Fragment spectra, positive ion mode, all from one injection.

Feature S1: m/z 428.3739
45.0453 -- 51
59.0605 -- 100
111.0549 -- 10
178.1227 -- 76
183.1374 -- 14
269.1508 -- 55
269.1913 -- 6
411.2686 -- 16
Low-mass fragments fit 111.0549 C5H7N2O+, 59.0605 C2H7N2+. RT 3507 s.

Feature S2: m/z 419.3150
43.0545 -- 40 C3H7+
45.0452 -- 13
57.0696 -- 19 C4H9+
59.0600 -- 9
71.0856 -- 100 C5H11+
85.1019 -- 34 C6H13+
93.0693 -- 5 C7H9+
115.0723 -- 8
127.1464 -- 10
136.0756 -- 10
149.0214 -- 54
167.0332 -- 11 C8H7O4+
211.2079 -- 10
290.9819 -- 12
388.2498 -- 5
Tentatively Diisononyl phthalate, CC(C)CCCCCCOC(=O)c1ccccc1C(=O)OCCCCCCC(C)C or a related isomer (C26H42O4, [M+H]+). Class: Benzene and substituted derivatives. RT 3500 s.
Ranked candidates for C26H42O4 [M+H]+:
- Diisononyl phthalate, CC(C)CCCCCCOC(=O)c1ccccc1C(=O)OCCCCCCC(C)C 0.67
- Bis(3,5,5-trimethylhexyl) phthalate, CC(CCOC(=O)c1ccccc1C(=O)OCCC(C)CC(C)(C)C)CC(C)(C)C 0.08
- other 0.25

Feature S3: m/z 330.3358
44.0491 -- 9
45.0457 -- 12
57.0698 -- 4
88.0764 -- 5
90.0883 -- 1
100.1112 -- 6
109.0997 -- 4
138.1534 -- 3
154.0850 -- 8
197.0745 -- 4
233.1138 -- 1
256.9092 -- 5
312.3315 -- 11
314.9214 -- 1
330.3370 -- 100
Low-mass fragments fit 100.1112 C6H14N+, 88.0764 C4H10NO+, 57.0698 C4H9+, 44.0491 C2H6N+. RT 3348 s.

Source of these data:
Source: Homo sapiens
Acquired on: 6545 Q-TOF LC/MS
Study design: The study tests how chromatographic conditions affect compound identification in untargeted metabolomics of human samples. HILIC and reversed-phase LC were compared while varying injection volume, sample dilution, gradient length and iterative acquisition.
Dose: 10 uL injection
Data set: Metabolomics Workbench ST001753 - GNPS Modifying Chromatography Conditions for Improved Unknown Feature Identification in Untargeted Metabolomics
